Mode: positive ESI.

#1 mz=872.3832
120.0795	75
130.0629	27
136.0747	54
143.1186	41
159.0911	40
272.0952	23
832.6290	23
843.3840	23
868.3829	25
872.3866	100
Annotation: Fragments with one fitting formula: 159.0911 C10H11N2+, 143.1186 C7H15N2O+. Possible markers: 159.0911 (tryptophan immonium). No formula scored well. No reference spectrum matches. Retention time: 277 s.

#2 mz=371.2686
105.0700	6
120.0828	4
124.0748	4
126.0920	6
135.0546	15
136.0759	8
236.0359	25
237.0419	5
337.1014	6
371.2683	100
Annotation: Fragments with one fitting formula: 136.0759 C8H10NO+, 126.0920 C7H12NO+, 105.0700 C8H9+. Possible markers: 136.0759 (tyrosine immonium). No formula scored well. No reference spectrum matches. Retention time: 285 s.

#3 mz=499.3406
111.0806	46	C7H11O+
147.1157	37	C11H15+
161.1333	82
173.1301	100
175.1481	41	C13H19+
185.1321	69	C14H17+
187.1470	60	C14H19+
189.1647	38
201.1646	69	C15H21+
233.1534	48	C15H21O2+
Annotation: Ion C31H47O5+, likely [M+H]+ of C31H46O5; structure open. Confidence 0.84. Retention time: 484 s.

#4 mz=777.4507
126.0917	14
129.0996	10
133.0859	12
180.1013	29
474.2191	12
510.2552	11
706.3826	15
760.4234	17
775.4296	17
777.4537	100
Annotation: Losses from the precursor: NH3 to 760.4234. Fragments with one fitting formula: 133.0859 C6H13O3+, 126.0917 C7H12NO+. Possible markers: 133.0859 (polyethylene glycol unit). No formula scored well. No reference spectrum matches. Retention time: 329 s.

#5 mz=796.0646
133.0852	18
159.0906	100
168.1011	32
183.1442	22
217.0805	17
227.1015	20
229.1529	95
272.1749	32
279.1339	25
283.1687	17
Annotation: Fragments with one fitting formula: 159.0906 C10H11N2+. Possible markers: 159.0906 (tryptophan immonium). No formula scored well. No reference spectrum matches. Retention time: 331 s.

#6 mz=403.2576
145.0999	3	C11H13+
175.1474	4	C13H19+
187.1460	3
272.1998	11	C18H26NO+ (piece *C1CCC2C3CCC4NC(=O)C=CC4(C)C3CCC12C)
300.1900	2
317.2229	4	C19H29N2O2+ (piece *NC(=O)C1CCC2C3CCC4NC(=O)C=CC4(C)C3CCC12C)
318.2062	4	C19H28NO3+ loss of C4H7NO
335.2319	18	C19H31N2O3+ loss of C4H4O
336.2338	6
403.2581	100	C23H35N2O4+ precursor
Annotation: [M+H]+ of C23H34N2O4, probably Mandelicacidbenzylester, CC(C)(NC(=O)C1CCC2C3CCC4NC(=O)C=CC4(C)C3CCC12C)C(=O)O. Confidence 0.73. Retention time: 337 s.
Possible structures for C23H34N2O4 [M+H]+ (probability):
- Mandelicacidbenzylester, CC(C)(NC(=O)C1CCC2C3CCC4NC(=O)C=CC4(C)C3CCC12C)C(=O)O 73%
- none of these 27%

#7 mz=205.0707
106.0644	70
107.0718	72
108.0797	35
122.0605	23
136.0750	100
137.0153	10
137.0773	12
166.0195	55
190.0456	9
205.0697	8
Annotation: Fragments with one fitting formula: 122.0605 C7H8NO+, 106.0644 C7H8N+. No formula scored well. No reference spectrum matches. Retention time: 259 s.

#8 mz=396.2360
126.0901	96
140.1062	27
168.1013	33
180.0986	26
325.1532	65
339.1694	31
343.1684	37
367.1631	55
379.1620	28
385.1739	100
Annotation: No formula scored well. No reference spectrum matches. Retention time: 322 s.

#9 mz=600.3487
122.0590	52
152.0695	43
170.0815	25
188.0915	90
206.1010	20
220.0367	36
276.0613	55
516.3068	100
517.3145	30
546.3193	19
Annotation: Fragments with one fitting formula: 170.0815 C8H12NO3+. No formula scored well. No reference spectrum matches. Retention time: 541 s.

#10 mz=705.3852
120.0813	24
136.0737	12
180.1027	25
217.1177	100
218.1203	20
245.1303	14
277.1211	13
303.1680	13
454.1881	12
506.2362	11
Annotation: Fragments with one fitting formula: 120.0813 C8H10N+. Possible markers: 120.0813 (phenylalanine immonium). No formula scored well. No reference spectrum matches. Retention time: 344 s.

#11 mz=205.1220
91.0552	25
107.0487	100	C7H7O+ loss of C6H10O
115.0546	34	C9H7+ loss of C4H10O2
117.0697	95	C9H9+ loss of C4H8O2
118.0790	22
119.0841	19
129.0695	21	C10H9+ loss of C3H8O2
131.0851	35	C10H11+ loss of C3H6O2
159.1163	39	C12H15+ loss of CH2O2
163.0742	34	C10H11O2+ loss of C3H6
Annotation: [M+H-H2O]+ of C13H18O3, probably 2-Hydroxyibuprofen, CC(C(=O)O)c1ccc(CC(C)(C)O)cc1. Class: Phenylpropanoic acids. Confidence 0.88. Retention time: 301 s.
Possible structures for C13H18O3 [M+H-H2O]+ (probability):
- 2-Hydroxyibuprofen, CC(C(=O)O)c1ccc(CC(C)(C)O)cc1 88%
- none of these 12%

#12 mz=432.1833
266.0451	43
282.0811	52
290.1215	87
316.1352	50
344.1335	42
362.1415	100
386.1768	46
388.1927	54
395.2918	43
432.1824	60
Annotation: Losses from the precursor: CO2 to 388.1927, CH2O2 to 386.1768. No formula scored well. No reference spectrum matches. Retention time: 489 s.

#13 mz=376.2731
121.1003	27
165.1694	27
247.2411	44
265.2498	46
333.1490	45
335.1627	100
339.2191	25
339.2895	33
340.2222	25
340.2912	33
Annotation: Fragments with one fitting formula: 121.1003 C9H13+. No formula scored well. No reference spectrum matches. Retention time: 711 s.

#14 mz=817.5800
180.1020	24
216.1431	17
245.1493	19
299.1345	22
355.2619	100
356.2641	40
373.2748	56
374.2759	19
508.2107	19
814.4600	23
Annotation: Ion formula C48H81O10+; adduct and structure open. This scan alone may not settle the call. Retention time: 427 s.

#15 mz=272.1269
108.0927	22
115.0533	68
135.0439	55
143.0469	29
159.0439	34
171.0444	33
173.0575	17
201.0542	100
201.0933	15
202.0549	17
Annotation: Ion formula C16H18NO3+; adduct and structure open. Retention time: 411 s.

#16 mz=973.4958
145.0498	38	C6H9O4+
177.1610	35
207.1736	53	C14H23O+
247.1700	46	C16H23O2+
435.3261	44	C30H43O2+
453.3327	69	C30H45O3+
455.3432	31
481.3327	100
481.3762	26
482.3329	45
Annotation: [M+H]+ of C48H76O20; a weak lead is Esculentoside L, COC(=O)C1(C)CCC2(C(=O)OC3OC(CO)C(O)C(O)C3O)CCC3(C)C(=CCC4C5(C)CCC(OC6OCC(OC7OC(CO)C(O)C(O)C7O)C(O)C6O)C(C)(CO)C5CCC43C)C2C1 or something close to it. Class: Prenol lipids. Confidence 0.50. Retention time: 343 s.
Possible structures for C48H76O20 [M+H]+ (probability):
- Esculentoside L, COC(=O)C1(C)CCC2(C(=O)OC3OC(CO)C(O)C(O)C3O)CCC3(C)C(=CCC4C5(C)CCC(OC6OCC(OC7OC(CO)C(O)C(O)C7O)C(O)C6O)C(C)(CO)C5CCC43C)C2C1 39%
- COC(=O)C1(C)CCC2(C(=O)OC3OC(CO)C(O)C(O)C3O)CCC3(C)C(=CCC4C5(C)CCC(OC6OCC(O)C(OC7OC(CO)C(O)C(O)C7O)C6O)C(C)(CO)C5CCC43C)C2C1 8%
- CC1(C)CCC2(C(=O)OC3OC(CO)C(O)C(O)C3O)CCC3(C)C(=CCC4C5(C)CCC(OC6OC(CO)C(O)C(OC7OC(C(=O)O)C(O)C(O)C7O)C6O)C(C)(CO)C5CCC43C)C2C1 4%
- none of these 49%

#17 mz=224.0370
95.0132	5	C5H3O2+
97.9712	5
133.0847	6
146.0039	7
147.0124	22	C8H5NS+•
164.0156	28	C8H6NOS+ loss of C2H4O2
165.0243	100	C8H7NOS+•
166.0255	14
166.0869	5
224.0378	48	C10H10NO3S+ precursor
Annotation: Ion C10H10NO3S+, likely [M+H]+ of C10H9NO3S; structure open. Confidence 0.88. Retention time: 221 s.

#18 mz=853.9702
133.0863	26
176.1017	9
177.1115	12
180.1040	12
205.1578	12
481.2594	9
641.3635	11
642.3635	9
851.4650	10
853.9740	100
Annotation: Fragments with one fitting formula: 133.0863 C6H13O3+. Possible markers: 133.0863 (polyethylene glycol unit). No formula scored well. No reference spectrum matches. Retention time: 319 s.

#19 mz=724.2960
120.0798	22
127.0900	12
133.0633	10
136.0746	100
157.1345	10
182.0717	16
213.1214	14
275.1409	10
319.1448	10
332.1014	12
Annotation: Fragments with one fitting formula: 120.0798 C8H10N+. Possible markers: 120.0798 (phenylalanine immonium). No formula scored well. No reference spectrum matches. Retention time: 229 s.

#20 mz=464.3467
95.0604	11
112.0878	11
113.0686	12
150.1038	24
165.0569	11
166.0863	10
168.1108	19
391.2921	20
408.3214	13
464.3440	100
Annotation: Fragments with one fitting formula: 95.0604 C5H7N2+. No formula scored well. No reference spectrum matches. Retention time: 409 s.

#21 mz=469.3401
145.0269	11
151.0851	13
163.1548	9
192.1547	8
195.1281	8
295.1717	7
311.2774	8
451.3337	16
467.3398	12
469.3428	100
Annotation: Tentative composition C29H45N2O3+. This scan alone may not settle the call. Retention time: 653 s.

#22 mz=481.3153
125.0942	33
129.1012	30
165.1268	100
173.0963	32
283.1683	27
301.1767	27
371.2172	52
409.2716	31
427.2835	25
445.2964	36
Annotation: Losses from the precursor: 3 H2O to 427.2835. No formula scored well. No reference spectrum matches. Retention time: 248 s.

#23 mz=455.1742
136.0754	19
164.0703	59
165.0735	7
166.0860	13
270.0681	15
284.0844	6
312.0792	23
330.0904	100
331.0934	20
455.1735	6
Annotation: Candidate ion formulas, none certain: C23H27N4O4S+, score 0.14. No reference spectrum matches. Retention time: 282 s.

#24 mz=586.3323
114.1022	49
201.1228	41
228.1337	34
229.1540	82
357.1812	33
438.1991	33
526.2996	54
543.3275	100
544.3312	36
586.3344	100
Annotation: Losses from the precursor: HNCO to 543.3275. No formula scored well. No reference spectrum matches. Retention time: 229 s.

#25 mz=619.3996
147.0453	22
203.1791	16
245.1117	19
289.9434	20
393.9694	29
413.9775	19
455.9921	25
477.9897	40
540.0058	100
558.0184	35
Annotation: Tentative composition C39H55O6+. Much of the strong signal is not assigned to this ion. Retention time: 666 s.

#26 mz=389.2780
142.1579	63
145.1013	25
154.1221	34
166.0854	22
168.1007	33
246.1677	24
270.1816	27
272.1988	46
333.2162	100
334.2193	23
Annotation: Losses from the precursor: C4H8 to 333.2162. Candidate ion formulas, none certain: C23H37N2O3+, score 0.65. The first would be C23H36N2O3 as [M+H]+. If C23H37N2O3+: peaks explained: 333.2162 C19H29N2O3+, 272.1988 C18H26NO+, 168.1007 C9H14NO2+, 166.0854 C9H12NO2+, 154.1221 C9H16NO+, 145.1013 C11H13+, 142.1579 C9H20N+. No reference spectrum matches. Retention time: 371 s.

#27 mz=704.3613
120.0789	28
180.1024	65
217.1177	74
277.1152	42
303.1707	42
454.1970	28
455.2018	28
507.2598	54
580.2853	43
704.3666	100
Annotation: No formula scored well. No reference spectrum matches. Retention time: 345 s.

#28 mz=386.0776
135.0553	39
136.0759	36
151.0498	100	C7H7N2O2+
205.0703	30
234.0184	55
236.0336	99
334.0791	19
353.1013	32
368.0654	65	C16H13F3N3O2S+ loss of H2O
386.0775	55	C16H15F3N3O3S+ precursor
Annotation: Ion C16H15F3N3O3S+, likely [M+H]+ of C16H14F3N3O3S; structure open. Class: Benzimidazoles. Confidence 0.80. Retention time: 232 s.
Possible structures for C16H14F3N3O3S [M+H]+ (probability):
- Cc1c(OCC(F)(F)F)ccnc1CS(=O)c1nc2ccc(O)cc2[nH]1 23%
- Cc1c(OCC(F)(F)F)ccnc1CS(=O)(=O)c1nc2ccccc2[nH]1 11%
- OCc1c(OCC(F)(F)F)ccnc1CSc1nc2c(O)cccc2[nH]1 (in silico) 4%
- Cc1c(OCC(F)(F)F)ccnc1CSc1nc2c(O)cc(O)cc2[nH]1 (in silico) 3%
- none of these 59%

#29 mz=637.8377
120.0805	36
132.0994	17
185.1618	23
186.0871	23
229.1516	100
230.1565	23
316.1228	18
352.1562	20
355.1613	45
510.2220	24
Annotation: Fragments with one fitting formula: 120.0805 C8H10N+. Possible markers: 120.0805 (phenylalanine immonium). No formula scored well. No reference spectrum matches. Retention time: 321 s.

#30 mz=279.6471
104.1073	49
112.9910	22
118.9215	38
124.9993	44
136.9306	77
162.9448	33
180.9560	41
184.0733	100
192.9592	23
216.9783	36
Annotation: No formula scored well. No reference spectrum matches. Retention time: 529 s.

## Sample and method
The study covers: Homo sapiens, Rattus norvegicus
Instrument: maXis
Preparation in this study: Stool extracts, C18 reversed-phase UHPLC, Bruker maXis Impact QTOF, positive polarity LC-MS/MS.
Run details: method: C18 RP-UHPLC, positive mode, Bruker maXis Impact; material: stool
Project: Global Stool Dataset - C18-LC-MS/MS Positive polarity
